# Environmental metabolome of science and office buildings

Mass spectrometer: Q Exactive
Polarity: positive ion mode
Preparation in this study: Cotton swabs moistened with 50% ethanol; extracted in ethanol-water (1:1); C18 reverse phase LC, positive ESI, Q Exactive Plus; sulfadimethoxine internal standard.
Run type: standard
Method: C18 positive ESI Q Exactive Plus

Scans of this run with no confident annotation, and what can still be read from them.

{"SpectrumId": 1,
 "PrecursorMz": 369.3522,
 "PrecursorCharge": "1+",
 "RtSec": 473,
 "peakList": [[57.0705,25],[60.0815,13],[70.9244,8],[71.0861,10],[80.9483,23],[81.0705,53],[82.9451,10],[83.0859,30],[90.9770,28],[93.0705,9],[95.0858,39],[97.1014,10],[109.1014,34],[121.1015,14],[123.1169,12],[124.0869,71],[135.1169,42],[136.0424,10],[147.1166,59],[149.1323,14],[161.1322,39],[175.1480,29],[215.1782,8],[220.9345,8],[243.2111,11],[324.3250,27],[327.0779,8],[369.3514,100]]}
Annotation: Ion formula C27H45+; adduct and structure open.
Peak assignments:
- m/z 369.3514 precursor
- m/z 243.2111 C18H27+ (loss of C9H18)
- m/z 175.1480 C13H19+ (loss of C14H26)
- m/z 161.1322 C12H17+
- m/z 149.1323 C11H17+
- m/z 147.1166 C11H15+
- m/z 135.1169 C10H15+
- m/z 123.1169 C9H15+
- m/z 121.1015 C9H13+
- m/z 109.1014 C8H13+
- m/z 97.1014 C7H13+
- m/z 95.0858 C7H11+
- m/z 93.0705 C7H9+
- m/z 83.0859 C6H11+
- m/z 81.0705 C6H9+
- m/z 71.0861 C5H11+
- m/z 57.0705 C4H9+

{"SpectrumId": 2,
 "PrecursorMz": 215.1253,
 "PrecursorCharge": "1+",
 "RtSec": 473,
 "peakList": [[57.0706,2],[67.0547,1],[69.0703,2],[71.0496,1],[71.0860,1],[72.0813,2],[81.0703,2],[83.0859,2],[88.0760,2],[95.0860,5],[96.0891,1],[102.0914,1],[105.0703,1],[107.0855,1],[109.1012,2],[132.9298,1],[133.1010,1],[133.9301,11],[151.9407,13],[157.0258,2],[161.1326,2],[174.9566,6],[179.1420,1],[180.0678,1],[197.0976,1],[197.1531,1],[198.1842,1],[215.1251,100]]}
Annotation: Tentative composition C9H20NaO4+. This spectrum alone may not be enough to confirm it.

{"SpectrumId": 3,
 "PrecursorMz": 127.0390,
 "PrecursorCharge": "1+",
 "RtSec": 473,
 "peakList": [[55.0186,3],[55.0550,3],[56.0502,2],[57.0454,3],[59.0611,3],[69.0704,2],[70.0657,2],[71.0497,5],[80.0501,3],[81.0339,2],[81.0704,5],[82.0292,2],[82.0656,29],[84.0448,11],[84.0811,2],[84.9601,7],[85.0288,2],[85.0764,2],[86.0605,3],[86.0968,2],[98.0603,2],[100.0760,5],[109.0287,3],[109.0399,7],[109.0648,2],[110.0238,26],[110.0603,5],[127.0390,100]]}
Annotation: Ion formula C6H7O3+; adduct and structure open. A better scan would help confirm this.

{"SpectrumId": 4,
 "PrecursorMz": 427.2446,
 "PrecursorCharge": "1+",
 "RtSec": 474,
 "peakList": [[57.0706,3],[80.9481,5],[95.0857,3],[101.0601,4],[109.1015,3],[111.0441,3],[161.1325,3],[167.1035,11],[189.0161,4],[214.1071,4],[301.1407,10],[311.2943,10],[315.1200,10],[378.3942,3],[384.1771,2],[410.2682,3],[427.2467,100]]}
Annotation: C24H36NaO5+; most likely C24H36O5 as [M+Na]+. No structure assigned.
Structure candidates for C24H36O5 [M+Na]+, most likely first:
- 2-O-octanoyl 1-O-octyl benzene-1,2-dicarboxylate, CCCCCCCCOC(=O)c1ccccc1C(=O)OC(=O)CCCCCCC (0.28)
- not listed (0.72)
Peak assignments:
- m/z 427.2467 precursor
- m/z 315.1200 C16H20NaO5+ (loss of C8H16)
- m/z 301.1407 C16H22NaO4+ (loss of C8H14O)
- m/z 189.0161 C8H6NaO4+
- m/z 161.1325 C12H17+
- m/z 111.0441 C6H7O2+
- m/z 109.1015 C8H13+
- m/z 101.0601 C5H9O2+
- m/z 95.0857 C7H11+
- m/z 57.0706 C4H9+

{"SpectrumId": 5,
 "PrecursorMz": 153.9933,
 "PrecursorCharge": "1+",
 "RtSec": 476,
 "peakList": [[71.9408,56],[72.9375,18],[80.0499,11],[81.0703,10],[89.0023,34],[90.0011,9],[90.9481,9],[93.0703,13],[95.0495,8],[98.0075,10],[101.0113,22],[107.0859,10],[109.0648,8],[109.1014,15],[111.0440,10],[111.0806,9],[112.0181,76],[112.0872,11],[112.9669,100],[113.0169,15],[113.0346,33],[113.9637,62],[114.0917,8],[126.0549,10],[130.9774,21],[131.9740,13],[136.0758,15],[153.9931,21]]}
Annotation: No confident formula. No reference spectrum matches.

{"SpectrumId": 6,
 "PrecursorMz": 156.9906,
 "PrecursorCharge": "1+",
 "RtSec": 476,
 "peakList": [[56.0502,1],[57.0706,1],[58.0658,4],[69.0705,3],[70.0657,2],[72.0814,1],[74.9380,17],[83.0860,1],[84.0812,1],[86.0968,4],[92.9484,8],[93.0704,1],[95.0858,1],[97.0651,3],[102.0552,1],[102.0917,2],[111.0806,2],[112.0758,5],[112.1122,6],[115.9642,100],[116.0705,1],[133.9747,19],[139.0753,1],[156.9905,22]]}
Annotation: Reads as inorganic or metal-containing ion.

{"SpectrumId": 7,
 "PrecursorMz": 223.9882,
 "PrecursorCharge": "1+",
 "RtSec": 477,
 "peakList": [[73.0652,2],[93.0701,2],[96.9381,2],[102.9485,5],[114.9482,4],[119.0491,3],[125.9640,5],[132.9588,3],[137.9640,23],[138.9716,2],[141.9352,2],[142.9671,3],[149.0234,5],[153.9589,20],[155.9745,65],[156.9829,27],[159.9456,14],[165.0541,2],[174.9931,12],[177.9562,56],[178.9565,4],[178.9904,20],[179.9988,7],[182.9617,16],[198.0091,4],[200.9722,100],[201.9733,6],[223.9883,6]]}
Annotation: Reads as inorganic or metal-containing ion.

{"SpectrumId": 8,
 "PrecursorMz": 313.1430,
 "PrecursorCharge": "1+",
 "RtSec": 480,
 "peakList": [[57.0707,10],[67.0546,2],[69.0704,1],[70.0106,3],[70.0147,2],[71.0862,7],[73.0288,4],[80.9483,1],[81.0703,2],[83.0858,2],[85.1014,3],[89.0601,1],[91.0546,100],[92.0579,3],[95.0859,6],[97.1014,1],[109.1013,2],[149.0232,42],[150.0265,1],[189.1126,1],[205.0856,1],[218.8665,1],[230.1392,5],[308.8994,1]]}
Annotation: Tentatively Benzyl butyl phthalate, CCCCOC(=O)c1ccccc1C(=O)OCc1ccccc1 or a related isomer (C19H20O4, [M+H]+).
Structure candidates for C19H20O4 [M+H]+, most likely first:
- Benzyl butyl phthalate, CCCCOC(=O)c1ccccc1C(=O)OCc1ccccc1 (0.68)
- not listed (0.32)
Peak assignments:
- m/z 149.0232 C8H5O3+ (loss of C11H16O)
- m/z 95.0859 C7H11+
- m/z 91.0546 C7H7+
- m/z 71.0862 C5H11+
- m/z 57.0707 C4H9+
